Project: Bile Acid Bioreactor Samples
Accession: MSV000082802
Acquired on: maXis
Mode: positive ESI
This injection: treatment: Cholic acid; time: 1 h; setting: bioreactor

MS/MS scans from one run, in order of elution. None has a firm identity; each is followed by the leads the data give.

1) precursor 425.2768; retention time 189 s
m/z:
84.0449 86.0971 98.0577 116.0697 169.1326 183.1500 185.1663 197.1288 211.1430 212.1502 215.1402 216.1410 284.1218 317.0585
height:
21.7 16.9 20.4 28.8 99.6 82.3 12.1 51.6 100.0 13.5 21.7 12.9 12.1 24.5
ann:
[C4H6NO+] [C5H12N+] - [C5H10NO2+] [C9H17N2O+] [C10H19N2O+] [C10H21N2O+] [C10H17N2O2+] [C11H19N2O2+] - [C10H19N2O3+] [C14H18NO+] [C12H18N3O5+] -
Annotation: Likely formula C21H36N4O5 ([M+H]+, ion C21H37N4O5+). This scan alone may not settle the call. Confidence 0.92.
Ranked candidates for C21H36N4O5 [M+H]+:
CC(C)CC(N)C(=O)N1CCCC1C(=O)NC(C(=O)N1CCCC1C(=O)O)C(C)C (in silico) (0.13)
CCC(C)C(N)C(=O)N1CCCC1C(=O)NC(C(=O)N1CCCC1C(=O)O)C(C)C (in silico) (0.04)
other (0.83)

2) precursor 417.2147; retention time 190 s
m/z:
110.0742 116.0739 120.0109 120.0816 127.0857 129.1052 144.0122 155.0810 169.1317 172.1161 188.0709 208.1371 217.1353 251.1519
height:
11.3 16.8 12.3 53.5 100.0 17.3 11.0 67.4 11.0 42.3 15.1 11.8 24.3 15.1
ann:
- - - [C8H10N+] [C6H11N2O+] - - [C7H11N2O2+] [C9H17N2O+] - [C11H10NO2+] - [C13H17N2O+] -
Annotation: Likely formula C21H28N4O5 ([M+H]+, ion C21H29N4O5+). This scan alone may not settle the call. Confidence 0.86.
Ranked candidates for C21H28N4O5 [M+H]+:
NCC(=O)N1CCCC1C(=O)NC(Cc1ccccc1)C(=O)N1CCCC1C(=O)O (in silico) (0.15)
other (0.85)

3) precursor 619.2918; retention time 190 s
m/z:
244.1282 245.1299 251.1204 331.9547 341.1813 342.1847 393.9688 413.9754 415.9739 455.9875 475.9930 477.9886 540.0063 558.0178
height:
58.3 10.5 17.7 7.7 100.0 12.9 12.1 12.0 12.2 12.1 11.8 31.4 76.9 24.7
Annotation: Likely formula C29H42N6O7S ([M+H]+, ion C29H43N6O7S+).

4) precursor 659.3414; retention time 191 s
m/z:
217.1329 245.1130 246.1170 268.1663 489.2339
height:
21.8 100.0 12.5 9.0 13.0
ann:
[C13H17N2O+] - - [C13H22N3O3+] -
Annotation: Likely CC(NC(=O)C(N)C(C)C)C(=O)N1CCCC1C(=O)NC(Cc1ccccc1)C(=O)N1CCCC1C(=O)NC(CCC(=O)O)C(=O)O or a close isomer (C32H46N6O9, [M+H]+). Likely class: Carboxylic acids and derivatives. Confidence 0.80.
Ranked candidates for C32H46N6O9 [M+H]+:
CC(NC(=O)C(N)C(C)C)C(=O)N1CCCC1C(=O)NC(Cc1ccccc1)C(=O)N1CCCC1C(=O)NC(CCC(=O)O)C(=O)O (0.80)
other (0.20)

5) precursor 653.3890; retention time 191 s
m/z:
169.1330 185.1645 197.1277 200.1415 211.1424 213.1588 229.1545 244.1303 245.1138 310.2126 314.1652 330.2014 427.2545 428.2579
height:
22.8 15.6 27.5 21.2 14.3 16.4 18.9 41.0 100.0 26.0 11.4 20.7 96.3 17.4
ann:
[C9H17N2O+] [C10H21N2O+] [C10H17N2O2+] - - [C11H21N2O2+] [C11H21N2O3+] [C10H18N3O4+] - [C16H28N3O3+] - - - -
Annotation: Tentatively CC(C)CC(NC(=O)C(N)C(C)C)C(=O)N1CCCC1C(=O)NC(C(=O)N1CCCC1C(=O)NC(CCC(=O)O)C(=O)O)C(C)C or a related isomer (C31H52N6O9, [M+H]+). Confidence 0.50.
Ranked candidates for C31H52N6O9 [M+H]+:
CC(C)CC(NC(=O)C(N)C(C)C)C(=O)N1CCCC1C(=O)NC(C(=O)N1CCCC1C(=O)NC(CCC(=O)O)C(=O)O)C(C)C (0.33)
other (0.67)

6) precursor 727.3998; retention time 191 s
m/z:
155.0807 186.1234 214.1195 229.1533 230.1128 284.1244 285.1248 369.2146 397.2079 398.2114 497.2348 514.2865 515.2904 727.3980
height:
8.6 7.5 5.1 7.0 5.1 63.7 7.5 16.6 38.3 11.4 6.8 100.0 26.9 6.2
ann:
- [C8H16N3O2+] [C9H16N3O3+] - - - - - - - - - - [precursor]
Annotation: Tentative composition C32H55N8O11+. Confidence 0.88.

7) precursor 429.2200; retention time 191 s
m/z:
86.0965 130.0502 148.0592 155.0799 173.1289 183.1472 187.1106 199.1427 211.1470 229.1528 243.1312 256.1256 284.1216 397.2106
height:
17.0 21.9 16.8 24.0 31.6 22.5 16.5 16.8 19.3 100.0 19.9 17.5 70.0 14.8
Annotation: Small ions: 86.0965 C5H12N+. Commonly read as 86.0965 (leucine or isoleucine immonium), though other structures fit.

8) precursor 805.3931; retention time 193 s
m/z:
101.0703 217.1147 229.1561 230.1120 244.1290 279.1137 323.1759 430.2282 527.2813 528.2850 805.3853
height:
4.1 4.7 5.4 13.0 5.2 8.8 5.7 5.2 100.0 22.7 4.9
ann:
[C4H9N2O+] - - - - - - - - - [precursor]
Annotation: Likely formula C37H56N8O10S ([M+H]+, ion C37H57N8O10S+). Confidence 0.79.
Ranked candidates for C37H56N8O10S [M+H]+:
CSCCC(N)C(=O)NC(Cc1ccccc1)C(=O)N1CCCC1C(=O)N1CCCC1C(=O)NC(CCC(N)=O)C(=O)NC(CO)C(=O)NC(C(=O)O)C(C)C (in silico) (0.21)
other (0.79)

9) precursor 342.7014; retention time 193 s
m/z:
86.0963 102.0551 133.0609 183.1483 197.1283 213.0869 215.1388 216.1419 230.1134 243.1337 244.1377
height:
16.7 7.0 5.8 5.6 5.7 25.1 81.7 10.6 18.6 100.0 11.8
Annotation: Small ions: 102.0551 C4H8NO2+, 86.0963 C5H12N+. Commonly read as 86.0963 (leucine or isoleucine immonium), though other structures fit.

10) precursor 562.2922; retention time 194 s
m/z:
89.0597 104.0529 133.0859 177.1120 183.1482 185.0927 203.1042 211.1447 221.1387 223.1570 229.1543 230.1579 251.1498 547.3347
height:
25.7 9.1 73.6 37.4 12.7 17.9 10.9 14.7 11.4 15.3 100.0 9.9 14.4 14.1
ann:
[C4H9O2+] [C4H10NS+] [C6H13O3+] - [C10H19N2O+] [C8H13N2O3+] [C8H15N2O4+] [C11H19N2O2+] - - [C11H21N2O3+] - - -
Annotation: Likely formula C24H43N5O8S ([M+H]+, ion C24H44N5O8S+). Confidence 0.80.

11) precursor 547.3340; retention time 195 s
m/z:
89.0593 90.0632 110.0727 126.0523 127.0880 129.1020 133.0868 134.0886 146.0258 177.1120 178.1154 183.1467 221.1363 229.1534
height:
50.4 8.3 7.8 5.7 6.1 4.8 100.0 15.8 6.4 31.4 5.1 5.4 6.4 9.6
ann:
[C4H9O2+ (piece *CCOCCO)] - - - - - [C6H13O3+ (piece *CCOCCOCCO)] - - [C8H17O4+ (piece *CCOCCOCCOCCO)] - - [C10H21O5+ (piece *CCOCCOCCOCCOCCO)] -
Annotation: [M+H]+ of C24H50O13, probably dodecaethylene glycol, OCCOCCOCCOCCOCCOCCOCCOCCOCCOCCOCCOCCO. Likely class: Organooxygen compounds. Confidence 0.84.
Ranked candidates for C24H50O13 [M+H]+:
dodecaethylene glycol, OCCOCCOCCOCCOCCOCCOCCOCCOCCOCCOCCOCCO (0.84)
OCCOCCOCCOCCOCCOCCCCOCCOCCOCCOCCOCCOO (0.04)
other (0.12)

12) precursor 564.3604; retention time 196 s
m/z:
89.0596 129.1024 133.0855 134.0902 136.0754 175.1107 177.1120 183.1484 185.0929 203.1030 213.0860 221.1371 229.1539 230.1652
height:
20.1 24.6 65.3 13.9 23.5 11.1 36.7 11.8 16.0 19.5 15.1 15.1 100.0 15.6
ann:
[C4H9O2+] - [C6H13O3+] - - [C12H15O+] [C8H17O4+] - - - - [C10H21O5+] - -
Annotation: Tentative composition C24H54NO13+. Confidence 0.56.

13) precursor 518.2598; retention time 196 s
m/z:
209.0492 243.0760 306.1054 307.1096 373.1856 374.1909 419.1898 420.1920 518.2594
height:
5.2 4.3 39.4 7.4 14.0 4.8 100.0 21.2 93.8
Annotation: Likely formula C23H37N5O7 ([M+Na]+, ion C23H37N5NaO7+). Confidence 0.82.

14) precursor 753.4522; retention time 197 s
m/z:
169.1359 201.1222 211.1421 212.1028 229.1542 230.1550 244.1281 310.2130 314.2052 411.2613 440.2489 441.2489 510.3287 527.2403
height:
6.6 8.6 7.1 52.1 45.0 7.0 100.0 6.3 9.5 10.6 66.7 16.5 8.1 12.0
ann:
- - - [C9H14N3O3+] - - - - - - - - - -
Annotation: Likely formula C35H60N8O10 ([M+H]+, ion C35H61N8O10+). Confidence 0.80.

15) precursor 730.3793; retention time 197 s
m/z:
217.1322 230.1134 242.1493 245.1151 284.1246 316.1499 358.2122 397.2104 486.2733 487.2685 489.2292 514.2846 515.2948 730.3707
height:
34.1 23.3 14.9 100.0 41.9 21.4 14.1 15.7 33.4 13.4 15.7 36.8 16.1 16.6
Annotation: Ranked ion formulas (unconfirmed): C39H56NO12+ (96% of fragment height).

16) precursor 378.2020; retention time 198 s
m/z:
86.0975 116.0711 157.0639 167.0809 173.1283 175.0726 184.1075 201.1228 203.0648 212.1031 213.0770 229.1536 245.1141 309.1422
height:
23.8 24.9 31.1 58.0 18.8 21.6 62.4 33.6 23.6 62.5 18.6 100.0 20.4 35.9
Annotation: Small ions: 116.0711 C5H10NO2+, 86.0975 C5H12N+. Commonly read as 86.0975 (leucine or isoleucine immonium), though other structures fit. Ranked ion formulas (unconfirmed): C19H28N3O5+ (92% of fragment height).

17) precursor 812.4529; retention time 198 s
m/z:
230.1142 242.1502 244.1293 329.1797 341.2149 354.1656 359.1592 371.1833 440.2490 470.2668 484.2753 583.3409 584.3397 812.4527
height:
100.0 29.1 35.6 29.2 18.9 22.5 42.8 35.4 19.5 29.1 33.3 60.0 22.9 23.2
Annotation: Tentative composition C36H62N9O12+. This scan alone may not settle the call. Confidence 0.72.

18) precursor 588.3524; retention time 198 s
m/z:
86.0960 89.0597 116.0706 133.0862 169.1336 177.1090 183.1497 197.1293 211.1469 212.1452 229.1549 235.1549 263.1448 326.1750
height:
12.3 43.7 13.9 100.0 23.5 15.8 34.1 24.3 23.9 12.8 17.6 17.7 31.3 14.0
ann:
[C5H12N+] [C4H9O2+] [C5H10NO2+] [C6H13O3+] - - - - [C16H19+] [C15H18N+] - [C11H23O5+] [C19H19O+] -
Annotation: Tentative composition C26H54NO13+. Another ion of the same compound would help confirm this. Confidence 0.60.

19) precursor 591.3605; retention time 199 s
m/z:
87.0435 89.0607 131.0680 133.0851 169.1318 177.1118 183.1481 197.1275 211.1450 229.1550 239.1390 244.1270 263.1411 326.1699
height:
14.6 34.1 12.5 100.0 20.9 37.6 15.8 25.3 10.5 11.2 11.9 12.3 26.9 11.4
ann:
[C4H7O2+] [C4H9O2+ (piece *CCOCCO)] - [C6H13O3+ (piece *CCOCCOCCO)] - [C8H17O4+ (piece *CCOCCOCCOCCO)] - - - - - - [C19H19O+] -
Annotation: [M+H]+ of C26H54O14, probably HO-PEG13-OH, OCCOCCOCCOCCOCCOCCOCCOCCOCCOCCOCCOCCOCCO. Likely class: Organooxygen compounds. Confidence 0.85.
Ranked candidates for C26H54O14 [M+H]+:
HO-PEG13-OH, OCCOCCOCCOCCOCCOCCOCCOCCOCCOCCOCCOCCOCCO (0.85)
other (0.15)

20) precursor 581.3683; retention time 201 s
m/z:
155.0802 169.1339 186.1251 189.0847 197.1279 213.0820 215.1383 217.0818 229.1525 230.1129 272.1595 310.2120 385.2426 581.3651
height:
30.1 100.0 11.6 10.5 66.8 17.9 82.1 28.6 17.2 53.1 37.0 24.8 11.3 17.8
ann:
- [C9H17N2O+] - - [C10H17N2O2+] [C4H13N4O6+] [C10H19N2O3+] - [C11H21N2O3+] [C9H16N3O4+] - - - [precursor]
Annotation: Tentatively CC(C)CC(NC(=O)C(NC(=O)C1CCCN1)C(C)C)C(=O)NCC(=O)N1CCCC1C(=O)NC(C(=O)O)C(C)C or a related isomer (C28H48N6O7, [M+H]+). Confidence 0.51.
Ranked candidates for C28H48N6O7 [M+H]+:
CC(C)CC(NC(=O)C(NC(=O)C1CCCN1)C(C)C)C(=O)NCC(=O)N1CCCC1C(=O)NC(C(=O)O)C(C)C (0.41)
other (0.59)

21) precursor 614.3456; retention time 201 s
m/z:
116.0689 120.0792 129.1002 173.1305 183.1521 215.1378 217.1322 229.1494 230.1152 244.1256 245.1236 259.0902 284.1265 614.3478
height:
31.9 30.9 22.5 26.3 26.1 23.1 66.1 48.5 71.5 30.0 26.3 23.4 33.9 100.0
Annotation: Small ions: 116.0689 C5H10NO2+.

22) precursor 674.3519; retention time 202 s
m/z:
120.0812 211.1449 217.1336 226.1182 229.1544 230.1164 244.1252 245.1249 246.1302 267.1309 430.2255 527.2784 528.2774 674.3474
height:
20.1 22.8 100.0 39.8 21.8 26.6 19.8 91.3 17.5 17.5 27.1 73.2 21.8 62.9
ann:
[C8H10N+] [C11H19N2O2+] [C13H17N2O+] [C10H16N3O3+] [C11H21N2O3+] - [C5H18N5O6+] [C9H17N4O4+] - - - - - [precursor]
Annotation: Tentatively CC(C)C(NC(=O)C(CO)NC(=O)C(CCC(N)=O)NC(=O)C1CCCN1C(=O)C1CCCN1C(=O)C(N)Cc1ccccc1)C(=O)O or a related isomer (C32H47N7O9, [M+H]+). This scan alone may not settle the call. Confidence 0.70.
Ranked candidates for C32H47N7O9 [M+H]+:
CC(C)C(NC(=O)C(CO)NC(=O)C(CCC(N)=O)NC(=O)C1CCCN1C(=O)C1CCCN1C(=O)C(N)Cc1ccccc1)C(=O)O (0.70)
other (0.30)

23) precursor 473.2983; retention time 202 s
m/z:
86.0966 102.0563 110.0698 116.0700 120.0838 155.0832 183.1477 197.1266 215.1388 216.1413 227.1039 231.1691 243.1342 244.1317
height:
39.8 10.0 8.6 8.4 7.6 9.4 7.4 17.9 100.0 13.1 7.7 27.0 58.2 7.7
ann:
[C5H12N+] [C4H8NO2+] [C5H8N3+] [C5H10NO2+] - [C7H11N2O2+] [C10H19N2O+] - [C10H19N2O3+] - [C10H15N2O4+] [C11H23N2O3+] [C11H19N2O4+] -
Annotation: Likely formula C22H40N4O7 ([M+H]+, ion C22H41N4O7+). Confidence 0.87.

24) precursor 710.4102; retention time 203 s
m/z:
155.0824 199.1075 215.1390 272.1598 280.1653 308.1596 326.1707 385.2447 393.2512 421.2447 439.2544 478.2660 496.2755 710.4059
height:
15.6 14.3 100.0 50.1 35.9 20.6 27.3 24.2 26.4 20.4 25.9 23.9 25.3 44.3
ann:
[C7H11N2O2+] [C9H15N2O3+] [C10H19N2O3+] - [C14H22N3O3+] - - - - - - - - [precursor]
Annotation: Tentatively CC(C)CC(NC(=O)C(NC(=O)C1CCCN1C(=O)C(N)CCC(=O)O)C(C)C)C(=O)NCC(=O)N1CCCC1C(=O)NC(C(=O)O)C(C)C or a related isomer (C33H55N7O10, [M+H]+). Likely class: Polypeptides. Confidence 0.66.
Ranked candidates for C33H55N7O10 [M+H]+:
CC(C)CC(NC(=O)C(NC(=O)C1CCCN1C(=O)C(N)CCC(=O)O)C(C)C)C(=O)NCC(=O)N1CCCC1C(=O)NC(C(=O)O)C(C)C (0.66)
other (0.34)

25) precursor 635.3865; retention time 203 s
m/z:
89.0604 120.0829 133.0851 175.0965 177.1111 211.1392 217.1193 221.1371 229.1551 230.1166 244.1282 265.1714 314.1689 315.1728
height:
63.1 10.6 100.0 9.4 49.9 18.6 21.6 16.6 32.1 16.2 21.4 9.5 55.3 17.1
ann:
[C4H9O2+ (piece *CCOCCO)] - [C6H13O3+ (piece *CCOCCOCCO)] [C8H15O4+] [C8H17O4+ (piece *CCOCCOCCOCCO)] - - [C10H21O5+ (piece *CCOCCOCCOCCOCCO)] - - - - - -
Annotation: [M+H]+ of C28H58O15, probably HO-PEG14-OH, OCCOCCOCCOCCOCCOCCOCCOCCOCCOCCOCCOCCOCCOCCO. Confidence 0.82.
Ranked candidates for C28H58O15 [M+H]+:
HO-PEG14-OH, OCCOCCOCCOCCOCCOCCOCCOCCOCCOCCOCCOCCOCCOCCO (0.82)
other (0.18)

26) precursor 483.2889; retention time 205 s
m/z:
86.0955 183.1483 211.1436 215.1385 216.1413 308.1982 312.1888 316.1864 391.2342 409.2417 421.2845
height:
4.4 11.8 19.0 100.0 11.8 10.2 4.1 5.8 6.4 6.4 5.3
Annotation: Ranked ion formulas (unconfirmed): C25H43N2O5S+ (100% of fragment height).

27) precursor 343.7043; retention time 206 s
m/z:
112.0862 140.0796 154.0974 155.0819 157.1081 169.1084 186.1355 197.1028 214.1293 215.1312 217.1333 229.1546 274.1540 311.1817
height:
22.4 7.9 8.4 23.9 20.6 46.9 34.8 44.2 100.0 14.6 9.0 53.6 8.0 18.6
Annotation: Unknown.

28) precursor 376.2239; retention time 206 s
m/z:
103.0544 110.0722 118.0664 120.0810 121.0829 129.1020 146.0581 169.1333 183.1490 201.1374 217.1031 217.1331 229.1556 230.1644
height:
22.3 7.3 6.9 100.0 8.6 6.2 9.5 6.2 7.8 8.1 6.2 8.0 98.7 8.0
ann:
[C8H7+] [C5H8N3+] [C8H8N+] [C8H10N+] - [C6H13N2O+] - [C9H17N2O+] [C10H19N2O+] [C13H17N2+] [C17H13+] [C13H17N2O+] [C11H21N2O3+] [C14H20N3+]
Annotation: Tentative composition C20H30N3O4+. Confidence 0.55.
Ranked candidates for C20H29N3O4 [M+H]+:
Phe-Pro-Ile, CCC(C)C(NC(=O)C1CCCN1C(=O)C(N)Cc1ccccc1)C(=O)O (0.15)
CC(C)C(NC(=O)C1CCN(C(=O)C(N)Cc2ccccc2)CC1)C(=O)O (0.10)
other (0.75)

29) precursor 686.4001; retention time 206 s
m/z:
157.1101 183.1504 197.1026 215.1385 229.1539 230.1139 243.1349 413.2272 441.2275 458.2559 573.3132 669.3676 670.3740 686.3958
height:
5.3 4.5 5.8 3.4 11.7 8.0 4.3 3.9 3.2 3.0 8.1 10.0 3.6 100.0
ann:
- [C10H19N2O+] - - - - - - - - - [C33H49N8O7+ (NH3 lost)] [C32H48N9O7+ (CH4 lost)] [precursor]
Annotation: Tentatively CCC(C)C(NC(=O)C1CCCN1C(=O)C(Cc1ccccc1)NC(=O)C1CCCN1C(=O)CNC(=O)C(N)CCCNC(=N)N)C(=O)O or a related isomer (C33H51N9O7, [M+H]+). Likely class: Polypeptides. Confidence 0.60.
Ranked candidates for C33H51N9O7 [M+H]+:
CCC(C)C(NC(=O)C1CCCN1C(=O)C(Cc1ccccc1)NC(=O)C1CCCN1C(=O)CNC(=O)C(N)CCCNC(=N)N)C(=O)O (0.60)
CC(C)CC(NC(=O)C1CCCN1C(=O)C(Cc1ccccc1)NC(=O)C1CCCN1C(=O)CNC(=O)C(N)CCCNC(=N)N)C(=O)O (in silico) (0.03)
other (0.37)
